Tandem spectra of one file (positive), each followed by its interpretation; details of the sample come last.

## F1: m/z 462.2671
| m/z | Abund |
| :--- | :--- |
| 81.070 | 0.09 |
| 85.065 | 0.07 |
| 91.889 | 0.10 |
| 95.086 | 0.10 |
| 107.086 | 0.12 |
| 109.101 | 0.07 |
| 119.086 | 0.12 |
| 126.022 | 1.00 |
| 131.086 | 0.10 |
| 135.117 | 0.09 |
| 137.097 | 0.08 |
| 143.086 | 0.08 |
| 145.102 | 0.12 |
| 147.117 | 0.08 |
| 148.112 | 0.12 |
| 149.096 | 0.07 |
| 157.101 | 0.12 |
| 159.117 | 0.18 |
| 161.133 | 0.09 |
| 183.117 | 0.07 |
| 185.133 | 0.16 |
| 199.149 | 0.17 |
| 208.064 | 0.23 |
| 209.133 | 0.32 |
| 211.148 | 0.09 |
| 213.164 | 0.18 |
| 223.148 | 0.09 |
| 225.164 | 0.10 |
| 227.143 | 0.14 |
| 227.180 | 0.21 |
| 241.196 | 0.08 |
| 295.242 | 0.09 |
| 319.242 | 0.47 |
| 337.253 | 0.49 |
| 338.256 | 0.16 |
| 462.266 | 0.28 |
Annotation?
Best ion formula, uncertain: C26H40NO4S+. May be an in-source fragment. Confidence 0.64. RT 3.3 min.
Peak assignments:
  m/z 81.070 C6H9+
  m/z 85.065 C5H9O+
  m/z 95.086 C7H11+
  m/z 107.086 C8H11+
  m/z 109.101 C8H13+
  m/z 119.086 C9H11+
  m/z 126.022 C2H8NO3S+
  m/z 131.086 C10H11+
  m/z 135.117 C10H15+
  m/z 137.097 C9H13O+
  m/z 143.086 C11H11+
  m/z 145.102 C11H13+
  m/z 147.117 C11H15+
  m/z 148.112 C10H14N+
  m/z 149.096 C10H13O+
  m/z 157.101 C12H13+
  m/z 159.117 C12H15+
  m/z 161.133 C12H17+
  m/z 183.117 C14H15+
  m/z 185.133 C14H17+
  m/z 199.149 C15H19+
  m/z 208.064 C7H14NO4S+
  m/z 209.133 C16H17+
  m/z 211.148 C16H19+
  m/z 213.164 C16H21+
  m/z 223.148 C17H19+
  m/z 225.164 C17H21+
  m/z 227.143 C16H19O+
  m/z 227.180 C17H23+
  m/z 241.196 C18H25+
  m/z 295.242 C22H31+ (loss of C4H9NO4S)
  m/z 319.242 C24H31+ (loss of C2H9NO4S)
  m/z 337.253 C24H33O+ (loss of C2H7NO3S)
  m/z 462.266 C26H40NO4S+ (precursor)

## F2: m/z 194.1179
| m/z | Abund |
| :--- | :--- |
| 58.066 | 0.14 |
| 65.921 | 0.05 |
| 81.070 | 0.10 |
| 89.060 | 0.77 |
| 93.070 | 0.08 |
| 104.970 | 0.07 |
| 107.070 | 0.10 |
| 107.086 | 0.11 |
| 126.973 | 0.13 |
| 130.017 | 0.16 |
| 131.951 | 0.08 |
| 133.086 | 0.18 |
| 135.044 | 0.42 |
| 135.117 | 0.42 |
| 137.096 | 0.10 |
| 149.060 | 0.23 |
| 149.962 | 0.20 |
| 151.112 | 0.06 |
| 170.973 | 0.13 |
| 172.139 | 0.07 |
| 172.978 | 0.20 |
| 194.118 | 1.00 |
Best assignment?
Best ion formula, uncertain: C11H16NO2+. This scan alone may not settle the call. Confidence 0.78. RT 3.4 min.
Peak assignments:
  m/z 58.066 C3H8N+ (loss of C8H8O2)
  m/z 81.070 C6H9+ (loss of C5H7NO2)
  m/z 93.070 C7H9+ (loss of C4H7NO2)
  m/z 107.086 C8H11+ (loss of C3H5NO2)
  m/z 135.044 C8H7O2+ (loss of C3H9N)
  m/z 135.117 C10H15+ (loss of CHNO2)
  m/z 137.096 C9H13O+ (loss of C2H3NO)
  m/z 149.060 C9H9O2+ (loss of C2H7N)
  m/z 151.112 C10H15O+ (loss of HNCO)
  m/z 194.118 C11H16NO2+ (precursor)
Structure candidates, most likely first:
  0.24 (3-carboxyphenyl)methyl-trimethylazanium, C[N+](C)(C)Cc1cccc(C(=O)O)c1 as [M]+
  0.13 (4-carboxyphenyl)methyl-trimethylazanium, C[N+](C)(C)Cc1ccc(C(=O)O)cc1 as [M]+
  0.05 1,3-Benzodioxolylbutanamine, CCC(N)Cc1ccc2c(c1)OCO2 as [M+H]+
  0.58 not listed

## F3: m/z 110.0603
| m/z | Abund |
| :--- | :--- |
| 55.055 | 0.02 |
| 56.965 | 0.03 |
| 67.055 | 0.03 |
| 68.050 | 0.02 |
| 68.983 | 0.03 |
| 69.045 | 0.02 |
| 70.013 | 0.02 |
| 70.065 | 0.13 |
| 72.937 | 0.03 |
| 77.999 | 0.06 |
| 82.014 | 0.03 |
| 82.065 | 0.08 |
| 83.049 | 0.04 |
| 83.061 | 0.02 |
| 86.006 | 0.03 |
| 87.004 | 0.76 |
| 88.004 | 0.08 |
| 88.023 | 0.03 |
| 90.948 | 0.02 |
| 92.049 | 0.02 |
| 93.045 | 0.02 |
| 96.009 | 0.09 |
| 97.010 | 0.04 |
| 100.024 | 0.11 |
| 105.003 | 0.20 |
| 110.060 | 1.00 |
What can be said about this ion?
Best ion formula, uncertain: C6H8NO+. The call may need more than this one scan. RT 3.0 min.

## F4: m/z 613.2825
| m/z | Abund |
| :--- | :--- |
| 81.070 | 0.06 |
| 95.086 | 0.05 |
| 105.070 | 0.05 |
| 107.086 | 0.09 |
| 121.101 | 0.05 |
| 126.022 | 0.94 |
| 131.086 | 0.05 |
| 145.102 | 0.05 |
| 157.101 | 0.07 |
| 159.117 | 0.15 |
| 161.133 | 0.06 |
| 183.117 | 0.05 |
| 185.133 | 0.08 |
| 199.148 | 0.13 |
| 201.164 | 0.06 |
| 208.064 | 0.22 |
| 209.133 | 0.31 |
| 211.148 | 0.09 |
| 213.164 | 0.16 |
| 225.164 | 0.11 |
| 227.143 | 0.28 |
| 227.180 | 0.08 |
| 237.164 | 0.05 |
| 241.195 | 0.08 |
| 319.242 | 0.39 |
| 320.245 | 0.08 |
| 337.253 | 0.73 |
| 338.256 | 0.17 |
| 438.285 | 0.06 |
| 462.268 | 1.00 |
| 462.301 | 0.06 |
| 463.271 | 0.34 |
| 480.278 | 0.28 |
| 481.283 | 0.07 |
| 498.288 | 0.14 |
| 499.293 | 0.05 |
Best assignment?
The ion is C26H49N2O10S2+. Class: Steroids and steroid derivatives. Confidence 0.99. RT 3.4 min.
Peak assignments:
  m/z 81.070 C6H9+
  m/z 95.086 C7H11+
  m/z 105.070 C8H9+
  m/z 107.086 C8H11+
  m/z 121.101 C9H13+
  m/z 126.022 C2H8NO3S+
  m/z 131.086 C10H11+
  m/z 145.102 C11H13+
  m/z 157.101 C12H13+
  m/z 159.117 C12H15+
  m/z 161.133 C12H17+
  m/z 183.117 C14H15+
  m/z 185.133 C14H17+
  m/z 199.148 C15H19+
  m/z 201.164 C15H21+
  m/z 208.064 C7H14NO4S+
  m/z 211.148 C16H19+
  m/z 213.164 C16H21+
  m/z 225.164 C17H21+
  m/z 227.143 C16H19O+
  m/z 227.180 C17H23+
  m/z 241.195 C18H25+

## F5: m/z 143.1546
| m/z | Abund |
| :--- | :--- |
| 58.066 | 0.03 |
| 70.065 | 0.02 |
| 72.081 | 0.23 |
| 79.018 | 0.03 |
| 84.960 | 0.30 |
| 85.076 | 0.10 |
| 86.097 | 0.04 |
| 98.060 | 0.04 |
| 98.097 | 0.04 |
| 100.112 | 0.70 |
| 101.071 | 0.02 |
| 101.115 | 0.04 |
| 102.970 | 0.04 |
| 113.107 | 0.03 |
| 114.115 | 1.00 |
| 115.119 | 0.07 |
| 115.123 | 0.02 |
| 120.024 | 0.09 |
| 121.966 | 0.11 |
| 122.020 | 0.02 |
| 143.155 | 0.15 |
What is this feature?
C8H19N2+; most likely C8H18N2 as [M+H]+. No structure assigned. Confidence 0.74. RT 3.4 min.
Peak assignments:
  m/z 72.081 C4H10N+ (loss of C4H9N)
  m/z 85.076 C4H9N2+ (loss of C4H10)
  m/z 86.097 C5H12N+ (loss of C3H7N)
  m/z 98.097 C6H12N+ (loss of C2H7N)
  m/z 100.112 C6H14N+ (loss of C2H5N)
  m/z 143.155 C8H19N2+ (precursor)

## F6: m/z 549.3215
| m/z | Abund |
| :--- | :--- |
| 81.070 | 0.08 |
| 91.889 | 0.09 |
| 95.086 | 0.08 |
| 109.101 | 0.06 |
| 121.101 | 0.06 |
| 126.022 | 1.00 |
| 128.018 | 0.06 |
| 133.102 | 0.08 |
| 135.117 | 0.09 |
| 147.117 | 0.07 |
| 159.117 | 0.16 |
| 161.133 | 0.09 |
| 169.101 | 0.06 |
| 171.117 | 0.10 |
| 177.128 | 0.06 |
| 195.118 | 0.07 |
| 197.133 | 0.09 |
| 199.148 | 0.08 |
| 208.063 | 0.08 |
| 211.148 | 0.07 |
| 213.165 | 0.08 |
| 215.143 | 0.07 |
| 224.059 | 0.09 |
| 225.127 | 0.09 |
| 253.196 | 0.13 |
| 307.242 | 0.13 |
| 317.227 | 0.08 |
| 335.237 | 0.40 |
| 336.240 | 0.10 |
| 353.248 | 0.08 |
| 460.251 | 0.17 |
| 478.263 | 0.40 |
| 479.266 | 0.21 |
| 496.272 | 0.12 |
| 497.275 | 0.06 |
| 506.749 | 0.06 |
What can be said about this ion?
Best ion formula, uncertain: C26H49N2O8S+. Class: Steroids and steroid derivatives. Confidence 0.72. RT 3.4 min.
Peak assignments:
  m/z 81.070 C6H9+
  m/z 95.086 C7H11+
  m/z 109.101 C8H13+
  m/z 121.101 C9H13+
  m/z 126.022 C2H8NO3S+
  m/z 133.102 C10H13+
  m/z 135.117 C10H15+
  m/z 147.117 C11H15+
  m/z 159.117 C12H15+
  m/z 161.133 C12H17+
  m/z 169.101 C13H13+
  m/z 171.117 C13H15+
  m/z 177.128 C12H17O+
  m/z 195.118 C15H15+
  m/z 197.133 C15H17+
  m/z 199.148 C15H19+
  m/z 208.063 C7H14NO4S+
  m/z 211.148 C16H19+
  m/z 213.165 C16H21+
  m/z 215.143 C15H19O+
  m/z 224.059 C7H14NO5S+
  m/z 253.196 C19H25+
  m/z 317.227 C16H33N2O2S+
  m/z 460.251 C26H38NO4S+ (loss of H11NO4)
  m/z 478.263 C26H40NO5S+ (loss of H9NO3)
  m/z 479.266 C23H43O8S+ (loss of C3H6N2)
  m/z 496.272 C26H42NO6S+ (loss of 2 H2O + NH3)
Structure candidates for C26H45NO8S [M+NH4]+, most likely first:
  0.11 CC(CC(O)C(=O)NCCS(=O)(=O)O)C1CCC2C3C(O)CC4CC(O)CCC4(C)C3CC(O)C12C
  0.03 CC(CC(O)C(=O)NCCS(=O)(=O)O)C1CC(O)C2C3C(O)CC4CC(O)CCC4(C)C3CCC12C
  0.86 not listed

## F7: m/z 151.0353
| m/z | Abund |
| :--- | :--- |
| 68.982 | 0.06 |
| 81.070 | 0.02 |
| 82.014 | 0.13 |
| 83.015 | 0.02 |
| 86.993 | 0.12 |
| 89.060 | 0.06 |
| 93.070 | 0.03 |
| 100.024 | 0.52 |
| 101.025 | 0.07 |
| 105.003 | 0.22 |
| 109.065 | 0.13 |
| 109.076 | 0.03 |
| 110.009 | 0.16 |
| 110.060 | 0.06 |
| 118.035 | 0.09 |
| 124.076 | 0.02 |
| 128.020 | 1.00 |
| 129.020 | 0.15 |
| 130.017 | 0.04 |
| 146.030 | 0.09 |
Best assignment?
Reads as magnesium adduct ion (MgC5H7N2O2+). Confidence 0.79. RT 3.4 min.

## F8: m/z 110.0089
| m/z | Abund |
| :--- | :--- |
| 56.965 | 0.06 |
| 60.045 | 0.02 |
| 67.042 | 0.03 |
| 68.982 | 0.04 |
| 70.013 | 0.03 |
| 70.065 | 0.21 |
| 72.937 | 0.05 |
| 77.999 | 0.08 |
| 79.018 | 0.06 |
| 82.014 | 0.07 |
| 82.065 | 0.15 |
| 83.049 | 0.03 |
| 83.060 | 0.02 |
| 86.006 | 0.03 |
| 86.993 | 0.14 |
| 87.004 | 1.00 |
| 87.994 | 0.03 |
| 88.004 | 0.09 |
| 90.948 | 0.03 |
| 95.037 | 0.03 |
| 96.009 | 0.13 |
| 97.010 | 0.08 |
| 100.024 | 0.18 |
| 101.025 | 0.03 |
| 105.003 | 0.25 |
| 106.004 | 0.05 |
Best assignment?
Reads as magnesium adduct ion (MgC3H4NO2+). Confidence 0.94. RT 3.1 min.

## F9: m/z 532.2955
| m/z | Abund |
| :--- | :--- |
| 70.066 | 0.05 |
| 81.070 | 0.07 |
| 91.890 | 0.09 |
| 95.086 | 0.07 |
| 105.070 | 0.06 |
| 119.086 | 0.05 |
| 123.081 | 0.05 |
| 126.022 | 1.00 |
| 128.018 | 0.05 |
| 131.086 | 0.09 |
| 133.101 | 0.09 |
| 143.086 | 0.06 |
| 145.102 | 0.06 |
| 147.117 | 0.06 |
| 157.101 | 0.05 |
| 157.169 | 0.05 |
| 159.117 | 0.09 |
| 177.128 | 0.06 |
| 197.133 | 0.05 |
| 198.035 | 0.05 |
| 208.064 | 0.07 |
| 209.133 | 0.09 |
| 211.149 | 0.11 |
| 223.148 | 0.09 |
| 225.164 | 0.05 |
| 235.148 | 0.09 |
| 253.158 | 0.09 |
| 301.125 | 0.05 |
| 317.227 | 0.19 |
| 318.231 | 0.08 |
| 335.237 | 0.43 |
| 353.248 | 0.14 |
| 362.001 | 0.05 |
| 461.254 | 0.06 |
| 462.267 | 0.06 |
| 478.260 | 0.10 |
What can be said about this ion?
C26H46NO8S+; most likely C26H45NO8S as [M+H]+. No structure assigned. Class: Steroids and steroid derivatives. This scan alone may not settle the call. Confidence 0.82. RT 3.0 min.
Peak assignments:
  m/z 70.066 C4H8N+
  m/z 81.070 C6H9+
  m/z 95.086 C7H11+
  m/z 105.070 C8H9+
  m/z 119.086 C9H11+
  m/z 123.081 C8H11O+
  m/z 126.022 C2H8NO3S+
  m/z 128.018 CH6NO6+
  m/z 131.086 C10H11+
  m/z 133.101 C10H13+
  m/z 143.086 C11H11+
  m/z 145.102 C11H13+
  m/z 147.117 C11H15+
  m/z 157.101 C12H13+
  m/z 159.117 C12H15+
  m/z 177.128 C12H17O+
  m/z 197.133 C15H17+
  m/z 208.064 C7H14NO4S+
  m/z 209.133 C16H17+
  m/z 211.149 C16H19+
  m/z 223.148 C17H19+
  m/z 225.164 C17H21+
  m/z 235.148 C18H19+
  m/z 253.158 C18H21O+
  m/z 317.227 C24H29+
  m/z 335.237 C24H31O+ (loss of C2H15NO7S)
  m/z 353.248 C24H33O2+ (loss of C2H13NO6S)
Structure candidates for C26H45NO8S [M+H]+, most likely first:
  0.04 CC(CCC(=O)NCCS(=O)(=O)O)C1CCC2(O)C3C(O)CC4CC(O)CC(O)C4(C)C3CCC12C
  0.03 CC(CCC(=O)NCCS(=O)(=O)O)C1CCC2C3C(O)C(O)C4CC(O)CCC4(C)C3CC(O)C12C (in silico)
  0.03 CC(CCC(=O)NCCS(=O)(=O)O)C1C(O)CC2C3C(O)C(O)C4CC(O)CCC4(C)C3CCC21C (in silico)
  0.90 not listed

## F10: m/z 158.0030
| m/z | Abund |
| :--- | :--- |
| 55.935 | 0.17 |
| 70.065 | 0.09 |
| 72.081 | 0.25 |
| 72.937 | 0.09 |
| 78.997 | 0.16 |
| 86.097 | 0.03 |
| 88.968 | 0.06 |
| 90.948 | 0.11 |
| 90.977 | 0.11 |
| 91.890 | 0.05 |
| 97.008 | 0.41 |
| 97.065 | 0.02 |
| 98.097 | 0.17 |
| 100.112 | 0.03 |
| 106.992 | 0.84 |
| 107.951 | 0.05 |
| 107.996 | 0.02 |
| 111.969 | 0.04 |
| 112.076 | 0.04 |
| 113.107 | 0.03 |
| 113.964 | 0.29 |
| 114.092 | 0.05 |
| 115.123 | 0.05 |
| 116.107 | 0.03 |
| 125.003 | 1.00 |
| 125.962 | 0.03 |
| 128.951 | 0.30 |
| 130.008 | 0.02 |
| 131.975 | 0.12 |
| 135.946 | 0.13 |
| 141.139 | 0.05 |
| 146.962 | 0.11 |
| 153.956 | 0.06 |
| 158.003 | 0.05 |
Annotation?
Unassigned. RT 3.1 min.

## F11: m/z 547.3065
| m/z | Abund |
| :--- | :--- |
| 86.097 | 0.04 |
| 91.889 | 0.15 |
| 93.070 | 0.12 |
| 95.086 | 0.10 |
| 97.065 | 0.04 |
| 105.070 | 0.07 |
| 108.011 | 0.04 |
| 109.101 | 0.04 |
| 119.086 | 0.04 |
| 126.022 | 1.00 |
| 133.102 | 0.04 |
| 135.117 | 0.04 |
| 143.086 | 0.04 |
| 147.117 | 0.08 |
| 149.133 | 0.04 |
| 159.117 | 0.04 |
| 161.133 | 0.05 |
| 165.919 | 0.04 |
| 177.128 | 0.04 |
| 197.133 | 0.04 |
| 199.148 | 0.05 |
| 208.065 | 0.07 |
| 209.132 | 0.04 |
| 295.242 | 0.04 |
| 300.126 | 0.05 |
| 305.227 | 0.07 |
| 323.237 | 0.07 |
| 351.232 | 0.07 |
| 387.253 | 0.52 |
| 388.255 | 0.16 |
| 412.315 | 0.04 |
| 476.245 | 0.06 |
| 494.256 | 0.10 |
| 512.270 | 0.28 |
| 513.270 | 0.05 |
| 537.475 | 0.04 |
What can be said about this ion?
C26H47N2O8S+; most likely C26H43NO8S as [M+NH4]+. No structure assigned. This scan alone may not settle the call. Confidence 0.75. RT 3.5 min.
Peak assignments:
  m/z 93.070 C7H9+
  m/z 95.086 C7H11+
  m/z 105.070 C8H9+
  m/z 108.011 C2H6NO2S+
  m/z 126.022 C2H8NO3S+
  m/z 143.086 C11H11+
  m/z 147.117 C11H15+
  m/z 159.117 C12H15+
  m/z 161.133 C12H17+
  m/z 177.128 C12H17O+
  m/z 199.148 C15H19+
  m/z 208.065 C7H14NO4S+
  m/z 295.242 C22H31+
  m/z 387.253 C24H35O4+ (loss of C2H12N2O4S)
  m/z 476.245 C26H38NO5S+ (loss of H9NO3)
  m/z 494.256 C26H40NO6S+ (loss of 2 H2O + NH3)
  m/z 512.270 C26H42NO7S+ (loss of H2O + NH3)

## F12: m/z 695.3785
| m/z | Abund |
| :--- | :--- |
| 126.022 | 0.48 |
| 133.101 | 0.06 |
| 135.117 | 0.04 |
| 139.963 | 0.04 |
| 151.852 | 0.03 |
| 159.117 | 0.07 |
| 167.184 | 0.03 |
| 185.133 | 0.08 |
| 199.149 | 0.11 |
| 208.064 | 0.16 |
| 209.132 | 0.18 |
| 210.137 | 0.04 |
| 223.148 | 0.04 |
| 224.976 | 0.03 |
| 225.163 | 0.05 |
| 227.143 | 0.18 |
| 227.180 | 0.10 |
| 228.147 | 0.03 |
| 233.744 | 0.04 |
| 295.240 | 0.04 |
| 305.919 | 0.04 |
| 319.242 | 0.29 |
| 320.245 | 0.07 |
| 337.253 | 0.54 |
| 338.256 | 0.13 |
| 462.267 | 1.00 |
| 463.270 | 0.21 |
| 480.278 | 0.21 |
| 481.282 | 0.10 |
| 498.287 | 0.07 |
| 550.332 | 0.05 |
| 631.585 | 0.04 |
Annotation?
The ion is C32H59N2O12S+. Confidence 0.93. RT 3.4 min.
Peak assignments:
  m/z 126.022 C2H8NO3S+
  m/z 133.101 C10H13+
  m/z 135.117 C10H15+
  m/z 159.117 C12H15+
  m/z 185.133 C14H17+
  m/z 199.149 C15H19+
  m/z 208.064 C7H14NO4S+
  m/z 225.163 C17H21+
  m/z 227.143 C16H19O+
  m/z 227.180 C17H23+

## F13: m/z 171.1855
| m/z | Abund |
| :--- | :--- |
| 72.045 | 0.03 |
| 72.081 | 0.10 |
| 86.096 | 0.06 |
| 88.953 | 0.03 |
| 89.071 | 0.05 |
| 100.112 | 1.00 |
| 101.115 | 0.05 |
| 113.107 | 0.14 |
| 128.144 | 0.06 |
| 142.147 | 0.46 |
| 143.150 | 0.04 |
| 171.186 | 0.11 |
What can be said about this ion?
C10H23N2+; most likely C10H22N2 as [M+H]+. No structure assigned. Confidence 0.89. RT 3.7 min.
Peak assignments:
  m/z 72.081 C4H10N+ (loss of C6H13N)
  m/z 86.096 C5H12N+ (loss of C5H11N)
  m/z 100.112 C6H14N+ (loss of C4H9N)
  m/z 113.107 C6H13N2+ (loss of C4H10)
  m/z 128.144 C8H18N+ (loss of C2H5N)
  m/z 171.186 C10H23N2+ (precursor)
Structure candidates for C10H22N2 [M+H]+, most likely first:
  0.17 N,N,N',N'-tetraethylethene-1,2-diamine, CCN(C=CN(CC)CC)CC
  0.83 not listed

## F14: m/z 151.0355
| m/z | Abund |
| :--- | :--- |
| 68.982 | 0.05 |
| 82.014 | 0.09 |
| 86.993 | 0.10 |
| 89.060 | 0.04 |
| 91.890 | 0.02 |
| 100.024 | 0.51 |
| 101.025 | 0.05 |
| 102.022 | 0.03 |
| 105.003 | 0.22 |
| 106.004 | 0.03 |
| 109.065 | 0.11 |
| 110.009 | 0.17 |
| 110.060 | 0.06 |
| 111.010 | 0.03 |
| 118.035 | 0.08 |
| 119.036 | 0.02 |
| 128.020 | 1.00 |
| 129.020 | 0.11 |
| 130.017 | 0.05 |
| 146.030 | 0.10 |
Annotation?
Reads as magnesium adduct ion (MgC5H7N2O2+). Confidence 0.79. RT 3.7 min.

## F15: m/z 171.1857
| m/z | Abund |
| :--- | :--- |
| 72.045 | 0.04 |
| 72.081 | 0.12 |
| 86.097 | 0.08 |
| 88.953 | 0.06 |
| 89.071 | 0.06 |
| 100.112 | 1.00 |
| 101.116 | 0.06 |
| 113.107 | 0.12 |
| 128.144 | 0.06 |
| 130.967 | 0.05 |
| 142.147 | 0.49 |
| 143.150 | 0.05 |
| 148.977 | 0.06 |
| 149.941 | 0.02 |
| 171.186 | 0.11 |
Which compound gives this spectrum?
C10H23N2+; most likely C10H22N2 as [M+H]+. No structure assigned. Confidence 0.89. RT 3.2 min.
Peak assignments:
  m/z 72.081 C4H10N+ (loss of C6H13N)
  m/z 86.097 C5H12N+ (loss of C5H11N)
  m/z 100.112 C6H14N+ (loss of C4H9N)
  m/z 113.107 C6H13N2+ (loss of C4H10)
  m/z 128.144 C8H18N+ (loss of C2H5N)
  m/z 171.186 C10H23N2+ (precursor)
Structure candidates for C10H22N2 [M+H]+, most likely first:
  0.17 N,N,N',N'-tetraethylethene-1,2-diamine, CCN(C=CN(CC)CC)CC
  0.83 not listed

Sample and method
Organism: Mus musculus
MS platform: Q Exactive
Treatment: mono-colonized with Akkermansia muciniphila
Material: feces
Title: Mono-Colonized GF Reporter Mice
Tags: Germ-free, Mouse
